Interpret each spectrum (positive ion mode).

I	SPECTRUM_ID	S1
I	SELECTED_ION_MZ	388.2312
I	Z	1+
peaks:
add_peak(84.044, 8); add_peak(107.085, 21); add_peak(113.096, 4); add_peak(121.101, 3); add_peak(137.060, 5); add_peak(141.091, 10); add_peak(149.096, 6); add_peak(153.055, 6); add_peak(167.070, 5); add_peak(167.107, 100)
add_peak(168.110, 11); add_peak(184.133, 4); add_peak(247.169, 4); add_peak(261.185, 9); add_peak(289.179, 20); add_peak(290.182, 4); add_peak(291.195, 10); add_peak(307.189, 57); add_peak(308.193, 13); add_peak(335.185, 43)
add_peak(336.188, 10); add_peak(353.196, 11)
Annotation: Ion C19H34NO7+, likely [M+NH4]+ of C19H30O7; structure open. Estimated probability 0.74. Observed at 190 s.
Peaks:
353.196 C19H29O6+ (H2O + NH3 lost)
335.185 C19H27O5+ (2 H2O + NH3 lost)
307.189 C18H27O4+ (CH7NO3 lost)
291.195 C18H27O3+ (CH7NO4 lost)
289.179 C18H25O3+ (CH9NO4 lost)
261.185 C17H25O2+
167.107 C10H15O2+
167.070 C9H11O3+
153.055 C8H9O3+
149.096 C10H13O+
141.091 C8H13O2+
137.060 C8H9O2+
113.096 C7H13O+
107.085 C8H11+

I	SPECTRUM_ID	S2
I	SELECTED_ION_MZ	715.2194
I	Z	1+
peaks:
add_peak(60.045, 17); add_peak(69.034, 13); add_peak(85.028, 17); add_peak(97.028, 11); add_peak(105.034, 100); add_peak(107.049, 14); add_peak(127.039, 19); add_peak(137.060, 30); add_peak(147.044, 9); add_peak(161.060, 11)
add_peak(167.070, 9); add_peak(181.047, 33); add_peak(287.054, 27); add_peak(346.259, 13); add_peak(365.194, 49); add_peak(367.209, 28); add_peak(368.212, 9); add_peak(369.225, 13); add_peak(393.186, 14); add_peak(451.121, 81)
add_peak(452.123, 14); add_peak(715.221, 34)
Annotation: By mass alone: 85.028 C4H5O2+, 69.034 C4H5O+, 60.045 C2H6NO+. Observed at 189 s.

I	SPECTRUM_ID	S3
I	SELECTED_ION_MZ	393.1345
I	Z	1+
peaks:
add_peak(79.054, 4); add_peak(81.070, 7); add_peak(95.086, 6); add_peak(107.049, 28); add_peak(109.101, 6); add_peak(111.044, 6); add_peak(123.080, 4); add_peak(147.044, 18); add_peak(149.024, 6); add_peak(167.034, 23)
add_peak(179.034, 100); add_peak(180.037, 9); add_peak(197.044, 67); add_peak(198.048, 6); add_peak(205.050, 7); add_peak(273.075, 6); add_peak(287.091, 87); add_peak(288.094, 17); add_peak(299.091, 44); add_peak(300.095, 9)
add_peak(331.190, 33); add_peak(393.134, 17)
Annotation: Tentatively methylphelligrin A, COc1cc2c(c(O)c1Cc1ccccc1O)C(=O)CC(c1ccc(O)cc1)O2 or a related isomer (C23H20O6, [M+H]+). Class: Diarylheptanoids. Estimated probability 0.51. Observed at 195 s.
Candidates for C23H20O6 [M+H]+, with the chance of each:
0.17 COc1cc(O)c(Cc2ccccc2O)c(O)c1C(=O)C=Cc1ccc(O)cc1
0.14 methylphelligrin A, COc1cc2c(c(O)c1Cc1ccccc1O)C(=O)CC(c1ccc(O)cc1)O2
0.11 Methylphelligrin B, COc1cc(O)c2c(c1Cc1ccccc1O)OC(c1ccc(O)cc1)CC2=O
0.10 COc1cc(O)c(Cc2ccccc2O)c2c1C(=O)CC(c1ccc(O)cc1)O2 (in silico)
0.48 not listed
Peaks:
393.134 C23H21O6+ precursor
299.091 C17H15O5+ (C6H6O lost)
287.091 C16H15O5+
273.075 C15H13O5+
205.050 C11H9O4+
197.044 C9H9O5+
179.034 C9H7O4+
167.034 C8H7O4+
149.024 C8H5O3+
147.044 C9H7O2+
123.080 C8H11O+
111.044 C6H7O2+
109.101 C8H13+
107.049 C7H7O+
95.086 C7H11+
81.070 C6H9+
79.054 C6H7+

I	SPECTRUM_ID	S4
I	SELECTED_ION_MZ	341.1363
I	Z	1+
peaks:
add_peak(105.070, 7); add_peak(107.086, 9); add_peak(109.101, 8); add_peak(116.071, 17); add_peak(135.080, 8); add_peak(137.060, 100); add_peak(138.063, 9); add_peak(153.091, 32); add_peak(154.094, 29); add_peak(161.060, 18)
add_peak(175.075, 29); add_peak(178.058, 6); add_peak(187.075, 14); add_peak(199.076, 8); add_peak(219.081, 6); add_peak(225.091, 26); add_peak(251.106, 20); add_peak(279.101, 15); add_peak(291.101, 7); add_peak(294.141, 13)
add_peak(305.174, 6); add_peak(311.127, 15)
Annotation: Ion formula probably C20H21O5+. A better scan would help confirm this. Estimated probability 0.61. Observed at 181 s.
Peaks:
311.127 C19H19O4+ (CH2O lost)
291.101 C19H15O3+ (CH6O2 lost)
279.101 C18H15O3+ (C2H6O2 lost)
251.106 C17H15O2+ (C3H6O3 lost)
225.091 C15H13O2+
219.081 C16H11O+
199.076 C13H11O2+
187.075 C12H11O2+
175.075 C11H11O2+
161.060 C10H9O2+
153.091 C9H13O2+
137.060 C8H9O2+
135.080 C9H11O+
109.101 C8H13+
107.086 C8H11+
105.070 C8H9+

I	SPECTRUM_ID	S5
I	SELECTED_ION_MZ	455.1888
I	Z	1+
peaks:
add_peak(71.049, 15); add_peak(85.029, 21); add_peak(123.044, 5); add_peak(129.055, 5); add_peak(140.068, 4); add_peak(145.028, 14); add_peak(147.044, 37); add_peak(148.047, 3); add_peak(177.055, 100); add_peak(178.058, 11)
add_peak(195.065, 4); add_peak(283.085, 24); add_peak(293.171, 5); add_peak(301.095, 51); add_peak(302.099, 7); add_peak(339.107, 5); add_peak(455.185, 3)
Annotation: Ion formula probably C22H31O10+. A better scan would help confirm this. Estimated probability 0.69. Observed at 177 s.
Candidates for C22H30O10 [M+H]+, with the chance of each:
0.11 COc1cc(C=CC(=O)OCC2OC(OC3CCCCC3O)C(O)C(O)C2O)ccc1O (in silico)
0.89 not listed
Peaks:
339.107 C16H19O8+
195.065 C10H11O4+
177.055 C10H9O3+
147.044 C9H7O2+
145.028 C9H5O2+
129.055 C6H9O3+
123.044 C7H7O2+
85.029 C4H5O2+
71.049 C4H7O+

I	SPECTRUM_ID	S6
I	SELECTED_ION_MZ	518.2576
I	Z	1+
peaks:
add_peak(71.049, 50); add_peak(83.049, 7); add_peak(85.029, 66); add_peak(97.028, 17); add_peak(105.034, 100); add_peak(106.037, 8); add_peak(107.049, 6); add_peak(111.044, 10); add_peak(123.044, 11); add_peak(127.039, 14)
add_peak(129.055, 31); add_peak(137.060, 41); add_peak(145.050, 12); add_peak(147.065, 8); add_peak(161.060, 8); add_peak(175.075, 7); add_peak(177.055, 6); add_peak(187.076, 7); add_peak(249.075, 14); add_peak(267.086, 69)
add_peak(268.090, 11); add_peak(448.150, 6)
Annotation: Ion C24H40NO11+, likely [M+NH4]+ of C24H36O11; structure open. Estimated probability 0.88. Observed at 197 s.
Peaks:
267.086 C13H15O6+
249.075 C13H13O5+
187.076 C12H11O2+
177.055 C10H9O3+
175.075 C11H11O2+
161.060 C10H9O2+
147.065 C6H11O4+
145.050 C6H9O4+
137.060 C8H9O2+
129.055 C6H9O3+
127.039 C6H7O3+
123.044 C7H7O2+
111.044 C6H7O2+
107.049 C7H7O+
105.034 C7H5O+
97.028 C5H5O2+
85.029 C4H5O2+
83.049 C5H7O+
71.049 C4H7O+

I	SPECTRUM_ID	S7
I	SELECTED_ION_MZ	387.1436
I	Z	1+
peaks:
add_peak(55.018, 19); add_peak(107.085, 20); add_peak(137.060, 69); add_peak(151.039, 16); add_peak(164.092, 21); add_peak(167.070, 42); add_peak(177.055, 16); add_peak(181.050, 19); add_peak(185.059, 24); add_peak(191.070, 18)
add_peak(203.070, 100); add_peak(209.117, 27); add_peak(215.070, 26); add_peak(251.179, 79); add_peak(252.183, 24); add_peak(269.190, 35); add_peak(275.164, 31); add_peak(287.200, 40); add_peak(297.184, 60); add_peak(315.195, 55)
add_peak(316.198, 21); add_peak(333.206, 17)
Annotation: Ion formula probably C21H23O7+. Estimated probability 0.83. Observed at 169 s.
Peaks:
215.070 C13H11O3+
209.117 C12H17O3+
203.070 C12H11O3+
191.070 C11H11O3+
185.059 C12H9O2+
181.050 C9H9O4+
177.055 C10H9O3+
167.070 C9H11O3+
151.039 C8H7O3+
137.060 C8H9O2+
107.085 C8H11+
55.018 C3H3O+

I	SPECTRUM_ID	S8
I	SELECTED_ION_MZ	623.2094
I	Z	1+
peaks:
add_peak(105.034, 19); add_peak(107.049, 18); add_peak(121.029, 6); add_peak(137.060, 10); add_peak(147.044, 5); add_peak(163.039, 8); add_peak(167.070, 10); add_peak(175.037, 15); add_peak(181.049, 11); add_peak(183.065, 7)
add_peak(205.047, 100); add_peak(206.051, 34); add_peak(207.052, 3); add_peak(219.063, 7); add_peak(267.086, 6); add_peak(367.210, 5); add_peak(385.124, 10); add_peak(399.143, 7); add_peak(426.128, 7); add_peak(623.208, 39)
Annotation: Ion formula probably C31H36NaO12+. Estimated probability 0.61. Observed at 186 s.
Peaks:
623.208 C31H36NaO12+ precursor
385.124 C19H22NaO7+
267.086 C13H15O6+
219.063 C10H12NaO4+
205.047 C9H10NaO4+
183.065 C9H11O4+
181.049 C9H9O4+
175.037 C8H8NaO3+
167.070 C9H11O3+
163.039 C9H7O3+
147.044 C9H7O2+
137.060 C8H9O2+
121.029 C7H5O2+
107.049 C7H7O+
105.034 C7H5O+

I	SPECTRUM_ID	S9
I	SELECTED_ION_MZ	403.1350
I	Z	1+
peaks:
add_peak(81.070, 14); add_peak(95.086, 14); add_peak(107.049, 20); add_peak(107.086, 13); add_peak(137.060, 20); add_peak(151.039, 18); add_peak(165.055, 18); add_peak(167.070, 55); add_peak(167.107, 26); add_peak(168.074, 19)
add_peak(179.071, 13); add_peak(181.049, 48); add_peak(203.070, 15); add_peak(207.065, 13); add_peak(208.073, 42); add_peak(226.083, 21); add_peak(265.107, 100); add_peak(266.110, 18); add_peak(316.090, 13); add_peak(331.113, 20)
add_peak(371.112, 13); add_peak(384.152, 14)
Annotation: Tentative formulas, best first: C16H23N2O10+ (92% of fragment height). By mass alone: 107.086 C8H11+, 95.086 C7H11+, 81.070 C6H9+. Observed at 193 s.

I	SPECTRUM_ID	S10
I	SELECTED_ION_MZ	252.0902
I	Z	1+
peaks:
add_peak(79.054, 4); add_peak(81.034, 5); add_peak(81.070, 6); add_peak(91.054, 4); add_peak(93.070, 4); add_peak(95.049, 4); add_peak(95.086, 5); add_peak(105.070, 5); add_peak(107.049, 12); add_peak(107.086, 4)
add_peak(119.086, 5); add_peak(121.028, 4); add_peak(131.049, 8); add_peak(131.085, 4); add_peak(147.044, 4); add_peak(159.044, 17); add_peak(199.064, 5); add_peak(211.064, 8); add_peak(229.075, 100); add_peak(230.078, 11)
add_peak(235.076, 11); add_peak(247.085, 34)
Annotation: By mass alone: 119.086 C9H11+, 105.070 C8H9+, 95.086 C7H11+, 81.070 C6H9+. Observed at 175 s.

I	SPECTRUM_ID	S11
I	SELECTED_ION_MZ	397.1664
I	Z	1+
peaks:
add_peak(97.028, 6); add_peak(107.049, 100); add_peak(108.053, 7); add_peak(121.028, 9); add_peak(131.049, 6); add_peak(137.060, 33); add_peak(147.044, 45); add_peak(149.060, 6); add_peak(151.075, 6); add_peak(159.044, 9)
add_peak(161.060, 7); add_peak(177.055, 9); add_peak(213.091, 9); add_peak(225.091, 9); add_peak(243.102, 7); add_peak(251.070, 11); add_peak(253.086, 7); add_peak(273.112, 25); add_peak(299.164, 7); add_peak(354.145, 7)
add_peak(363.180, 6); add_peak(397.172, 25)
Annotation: Ion C23H25O6+, likely [M+H]+ of C23H24O6; structure open. Estimated probability 0.81. Observed at 180 s.
Peaks:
299.164 C19H23O3+ (C4H2O3 lost)
273.112 C16H17O4+
253.086 C16H13O3+
251.070 C16H11O3+
243.102 C15H15O3+
225.091 C15H13O2+
213.091 C14H13O2+
177.055 C10H9O3+
161.060 C10H9O2+
159.044 C10H7O2+
151.075 C9H11O2+
149.060 C9H9O2+
147.044 C9H7O2+
137.060 C8H9O2+
131.049 C9H7O+
121.028 C7H5O2+
107.049 C7H7O+
97.028 C5H5O2+

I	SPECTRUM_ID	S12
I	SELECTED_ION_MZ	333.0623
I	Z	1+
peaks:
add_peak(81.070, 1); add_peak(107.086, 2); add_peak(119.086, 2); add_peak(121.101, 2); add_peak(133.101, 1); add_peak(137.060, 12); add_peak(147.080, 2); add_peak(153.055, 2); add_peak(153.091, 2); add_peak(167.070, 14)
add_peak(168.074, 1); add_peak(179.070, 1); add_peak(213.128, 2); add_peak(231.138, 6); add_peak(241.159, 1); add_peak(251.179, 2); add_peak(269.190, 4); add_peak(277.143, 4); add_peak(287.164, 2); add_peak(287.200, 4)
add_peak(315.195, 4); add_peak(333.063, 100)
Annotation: Likely Sulfadimethoxine, COc1cc(NS(=O)(=O)c2ccc(N)cc2)nc(OC)n1 (C12H14N4O4S, [M+Na]+). Class: Benzene and substituted derivatives. This ion alone may not settle the call. Estimated probability 0.74. Observed at 184 s.
Peaks:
333.063 C12H14N4NaO4S+ precursor
179.070 C10H11O3+
167.070 C9H11O3+
153.091 C9H13O2+
153.055 C8H9O3+
147.080 C10H11O+
137.060 C8H9O2+
133.101 C10H13+
121.101 C9H13+
119.086 C9H11+
107.086 C8H11+
81.070 C6H9+

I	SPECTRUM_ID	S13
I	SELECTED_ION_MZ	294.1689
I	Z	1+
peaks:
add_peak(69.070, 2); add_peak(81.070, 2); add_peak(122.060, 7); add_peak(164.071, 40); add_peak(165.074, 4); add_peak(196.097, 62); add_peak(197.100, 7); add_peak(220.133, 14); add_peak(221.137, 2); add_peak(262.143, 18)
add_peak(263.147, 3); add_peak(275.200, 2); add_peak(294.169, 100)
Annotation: Ion formula probably C16H24NO4+. Estimated probability 0.85. Observed at 169 s.
Peaks:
294.169 C16H24NO4+ precursor
262.143 C15H20NO3+ (CH4O lost)
220.133 C13H18NO2+ (C3H6O2 lost)
196.097 C10H14NO3+ (C6H10O lost)
164.071 C9H10NO2+
122.060 C7H8NO+

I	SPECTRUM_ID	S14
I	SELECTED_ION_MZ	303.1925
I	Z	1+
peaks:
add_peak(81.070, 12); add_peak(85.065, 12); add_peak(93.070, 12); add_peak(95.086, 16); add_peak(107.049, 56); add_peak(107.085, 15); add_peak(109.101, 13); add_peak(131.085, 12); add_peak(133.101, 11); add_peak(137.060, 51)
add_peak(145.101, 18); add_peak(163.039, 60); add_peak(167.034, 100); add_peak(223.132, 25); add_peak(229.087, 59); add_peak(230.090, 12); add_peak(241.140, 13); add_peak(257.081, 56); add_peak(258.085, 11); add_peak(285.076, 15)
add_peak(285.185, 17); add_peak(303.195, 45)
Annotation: Ion C19H27O3+, likely [M+H]+ of C19H26O3; structure open. Estimated probability 0.71. Observed at 175 s.
Peaks:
303.195 C19H27O3+ precursor
285.185 C19H25O2+ (H2O lost)
223.132 C13H19O3+ (C6H8 lost)
163.039 C9H7O3+
145.101 C11H13+
137.060 C8H9O2+
133.101 C10H13+
131.085 C10H11+
109.101 C8H13+
107.085 C8H11+
107.049 C7H7O+
95.086 C7H11+
93.070 C7H9+
85.065 C5H9O+
81.070 C6H9+

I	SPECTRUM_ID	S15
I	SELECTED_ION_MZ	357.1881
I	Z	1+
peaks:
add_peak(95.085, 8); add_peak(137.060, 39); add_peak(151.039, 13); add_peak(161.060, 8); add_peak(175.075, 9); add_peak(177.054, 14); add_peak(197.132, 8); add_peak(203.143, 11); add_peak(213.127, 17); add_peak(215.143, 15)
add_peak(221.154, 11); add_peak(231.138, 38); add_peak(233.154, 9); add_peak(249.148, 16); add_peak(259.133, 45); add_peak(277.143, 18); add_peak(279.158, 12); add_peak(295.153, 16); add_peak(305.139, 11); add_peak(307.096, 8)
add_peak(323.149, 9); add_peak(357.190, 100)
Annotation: Tentative formulas, best first: C18H29O7+ (96% of fragment height); C16H30NaO7+ (88% of fragment height). By mass alone: 95.085 C7H11+. Observed at 174 s.

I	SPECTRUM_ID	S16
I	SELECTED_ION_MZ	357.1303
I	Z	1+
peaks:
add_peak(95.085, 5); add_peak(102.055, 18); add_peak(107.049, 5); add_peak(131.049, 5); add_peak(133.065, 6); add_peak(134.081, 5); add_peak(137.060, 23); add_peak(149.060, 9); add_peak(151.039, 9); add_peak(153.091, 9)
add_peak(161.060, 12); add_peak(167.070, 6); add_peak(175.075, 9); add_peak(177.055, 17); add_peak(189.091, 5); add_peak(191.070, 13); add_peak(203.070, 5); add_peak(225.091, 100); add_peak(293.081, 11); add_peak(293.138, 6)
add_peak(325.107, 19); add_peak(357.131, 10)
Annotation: By mass alone: 134.081 C5H12NO3+, 102.055 C4H8NO2+, 95.085 C7H11+. Observed at 185 s.

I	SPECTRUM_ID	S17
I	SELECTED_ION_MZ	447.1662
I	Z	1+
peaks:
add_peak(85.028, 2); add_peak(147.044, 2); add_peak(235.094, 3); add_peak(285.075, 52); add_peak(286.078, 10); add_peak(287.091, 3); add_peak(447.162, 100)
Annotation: Tentative formulas, best first: C24H23N4O5+ (96% of fragment height). Observed at 171 s.

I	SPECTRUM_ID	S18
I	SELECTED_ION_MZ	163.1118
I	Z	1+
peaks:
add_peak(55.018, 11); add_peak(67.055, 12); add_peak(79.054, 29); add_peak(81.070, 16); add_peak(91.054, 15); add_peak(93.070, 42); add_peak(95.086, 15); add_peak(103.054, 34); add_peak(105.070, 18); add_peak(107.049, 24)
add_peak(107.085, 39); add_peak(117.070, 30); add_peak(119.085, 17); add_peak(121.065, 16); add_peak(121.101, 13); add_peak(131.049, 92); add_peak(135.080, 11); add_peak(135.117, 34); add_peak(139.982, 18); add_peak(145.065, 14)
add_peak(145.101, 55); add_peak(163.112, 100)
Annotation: The ion is C11H15O+. Estimated probability 1.00. Observed at 199 s.
Peaks:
163.112 C11H15O+ precursor
145.101 C11H13+ (H2O lost)
135.117 C10H15+ (CO lost)
135.080 C9H11O+ (C2H4 lost)
121.101 C9H13+ (C2H2O lost)
121.065 C8H9O+ (C3H6 lost)
119.085 C9H11+ (C2H4O lost)
117.070 C9H9+ (C2H6O lost)
107.085 C8H11+ (C3H4O lost)
107.049 C7H7O+ (C4H8 lost)
105.070 C8H9+ (C3H6O lost)
103.054 C8H7+ (C3H8O lost)
95.086 C7H11+ (C4H4O lost)
93.070 C7H9+ (C4H6O lost)
91.054 C7H7+ (C4H8O lost)
81.070 C6H9+ (C5H6O lost)
79.054 C6H7+ (C5H8O lost)
67.055 C5H7+ (C6H8O lost)
55.018 C3H3O+

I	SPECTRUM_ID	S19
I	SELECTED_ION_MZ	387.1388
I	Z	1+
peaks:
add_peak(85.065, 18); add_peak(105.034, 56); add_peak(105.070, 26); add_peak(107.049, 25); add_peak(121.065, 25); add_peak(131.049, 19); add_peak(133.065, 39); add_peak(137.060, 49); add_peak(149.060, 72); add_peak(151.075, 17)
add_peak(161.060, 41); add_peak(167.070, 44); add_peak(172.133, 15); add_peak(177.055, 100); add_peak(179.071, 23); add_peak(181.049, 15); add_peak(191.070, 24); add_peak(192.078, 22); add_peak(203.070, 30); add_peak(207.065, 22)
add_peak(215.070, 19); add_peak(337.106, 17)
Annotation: Tentative formulas, best first: C16H23N2O9+ (96% of fragment height). By mass alone: 105.070 C8H9+, 85.065 C5H9O+. Observed at 182 s.

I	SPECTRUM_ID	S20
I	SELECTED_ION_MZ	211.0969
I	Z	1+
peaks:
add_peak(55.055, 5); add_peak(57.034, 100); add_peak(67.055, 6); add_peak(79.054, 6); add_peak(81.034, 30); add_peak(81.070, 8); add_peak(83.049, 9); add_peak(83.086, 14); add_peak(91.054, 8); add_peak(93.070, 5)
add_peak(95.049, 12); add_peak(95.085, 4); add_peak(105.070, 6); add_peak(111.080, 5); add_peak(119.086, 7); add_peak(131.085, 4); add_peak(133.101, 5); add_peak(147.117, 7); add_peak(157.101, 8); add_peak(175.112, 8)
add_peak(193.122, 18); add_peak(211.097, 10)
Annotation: Ion C11H15O4+, likely [M+H]+ of C11H14O4; structure open. Estimated probability 0.82. Observed at 180 s.
Peaks:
211.097 C11H15O4+ precursor
133.101 C10H13+ (CH2O4 lost)
131.085 C10H11+ (CH4O4 lost)
119.086 C9H11+ (C2H4O4 lost)
111.080 C7H11O+
105.070 C8H9+
95.085 C7H11+
95.049 C6H7O+
93.070 C7H9+
91.054 C7H7+
83.086 C6H11+
83.049 C5H7O+
81.070 C6H9+
81.034 C5H5O+
79.054 C6H7+
67.055 C5H7+
57.034 C3H5O+
55.055 C4H7+

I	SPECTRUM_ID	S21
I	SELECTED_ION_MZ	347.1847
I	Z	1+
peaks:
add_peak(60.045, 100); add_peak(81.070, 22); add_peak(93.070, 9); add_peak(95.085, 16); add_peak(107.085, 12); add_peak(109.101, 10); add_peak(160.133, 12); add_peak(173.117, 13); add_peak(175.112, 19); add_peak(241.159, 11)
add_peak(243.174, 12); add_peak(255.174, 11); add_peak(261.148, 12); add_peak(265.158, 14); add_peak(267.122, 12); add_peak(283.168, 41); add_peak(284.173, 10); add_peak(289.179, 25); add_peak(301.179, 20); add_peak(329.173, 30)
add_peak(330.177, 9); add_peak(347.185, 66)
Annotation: Ion C20H27O5+, likely [M+H]+ of C20H26O5; structure open. Estimated probability 0.84. Observed at 191 s.
Candidates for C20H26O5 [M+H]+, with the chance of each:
0.08 Macrocalin A, C=C1C(=O)C23CC1CCC2C12COC(O)C1C(C)(C)CCC2OC3=O
0.03 C=C1C2CCC3C(C2)(C(=O)OCC32C3CCC4(C)COC(O3)C42)C1O
0.89 not listed
Peaks:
347.185 C20H27O5+ precursor
329.173 C20H25O4+ (H2O lost)
301.179 C19H25O3+ (CH2O2 lost)
289.179 C18H25O3+ (C2H2O2 lost)
283.168 C19H23O2+ (CH2O2 + H2O lost)
267.122 C14H19O5+ (C6H8 lost)
265.158 C19H21O+ (CH6O4 lost)
261.148 C16H21O3+ (C4H6O2 lost)
255.174 C18H23O+ (C2H4O4 lost)
243.174 C17H23O+
241.159 C17H21O+
175.112 C12H15O+
173.117 C9H17O3+
109.101 C8H13+
107.085 C8H11+
95.085 C7H11+
93.070 C7H9+
81.070 C6H9+

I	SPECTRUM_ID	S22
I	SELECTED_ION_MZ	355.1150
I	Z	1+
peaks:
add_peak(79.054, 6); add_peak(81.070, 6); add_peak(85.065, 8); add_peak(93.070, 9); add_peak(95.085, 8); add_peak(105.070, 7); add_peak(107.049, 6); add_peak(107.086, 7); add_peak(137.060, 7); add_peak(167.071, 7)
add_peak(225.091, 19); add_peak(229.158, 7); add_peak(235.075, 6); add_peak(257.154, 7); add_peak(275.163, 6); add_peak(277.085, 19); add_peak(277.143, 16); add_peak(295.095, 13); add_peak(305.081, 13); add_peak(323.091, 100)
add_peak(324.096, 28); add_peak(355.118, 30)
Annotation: Ion formula probably C18H20NaO6+. Observed at 195 s.

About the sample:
Species: Mus musculus
Instrument: Q Exactive
Preparation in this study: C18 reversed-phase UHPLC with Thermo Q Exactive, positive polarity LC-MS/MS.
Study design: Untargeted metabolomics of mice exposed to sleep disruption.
Strain: C57BL/6N
Method: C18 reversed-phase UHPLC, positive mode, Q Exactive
Treatment: sleep disruption (group not specified)
Dataset: ONR MouseStudy
